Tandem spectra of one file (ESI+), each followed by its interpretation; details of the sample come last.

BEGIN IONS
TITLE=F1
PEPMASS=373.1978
373.1981 9 C20H30NaO5+ (precursor)
355.1896 3
193.0468 3
181.1221 62 C11H17O2+ (loss of C9H13NaO3)
163.1116 100 C11H15O+
145.1009 4 C11H13+
125.0596 54 C7H9O2+
121.1010 3
107.0851 2
107.0489 2
97.0648 4 C6H9O+
95.0491 4 C6H7O+
93.0697 2
83.0492 10 C5H7O+
81.0699 3
57.0703 14 C4H9+
END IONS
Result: Ion formula probably C20H30NaO5+. Another ion of the same compound would help confirm this. Confidence 0.65. Observed at 4.1 min.

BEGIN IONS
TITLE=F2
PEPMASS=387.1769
387.1793 21 C20H28NaO6+ (precursor)
208.1777 24
207.1745 13 C14H23O+ (loss of C6H5NaO5)
190.1670 12
189.1640 5 C14H21+ (loss of C6H7NaO6)
166.1670 20
165.1635 15 C12H21+
144.1021 7
123.1166 6 C9H15+
110.1045 10
109.1011 24 C8H13+
103.0389 7 C4H7O3+
96.0887 13
95.0855 33 C7H11+
86.0318 22
85.0285 100 C4H5O2+
83.0857 8 C6H11+
82.0733 5
81.0699 14 C6H9+
69.0701 13 C5H9+
60.0812 28
55.0547 6 C4H7+
END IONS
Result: Ion formula probably C20H28NaO6+. This scan alone may not settle the call. Confidence 0.77. Observed at 4.1 min.

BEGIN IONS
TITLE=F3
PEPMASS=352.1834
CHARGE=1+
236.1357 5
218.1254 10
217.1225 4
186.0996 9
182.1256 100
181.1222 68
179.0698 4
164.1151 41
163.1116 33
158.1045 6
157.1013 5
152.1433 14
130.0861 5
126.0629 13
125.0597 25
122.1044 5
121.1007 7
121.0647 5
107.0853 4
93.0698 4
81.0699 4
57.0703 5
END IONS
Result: Fragments with one fitting formula: 163.1116 C11H15O+, 157.1013 C12H13+, 152.1433 C10H18N+, 125.0597 C7H9O2+, 121.1007 C9H13+, 121.0647 C8H9O+, 57.0703 C4H9+. Observed at 4.1 min.

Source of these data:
Source given for the study: environmental samples
Instrument: Q Exactive
Run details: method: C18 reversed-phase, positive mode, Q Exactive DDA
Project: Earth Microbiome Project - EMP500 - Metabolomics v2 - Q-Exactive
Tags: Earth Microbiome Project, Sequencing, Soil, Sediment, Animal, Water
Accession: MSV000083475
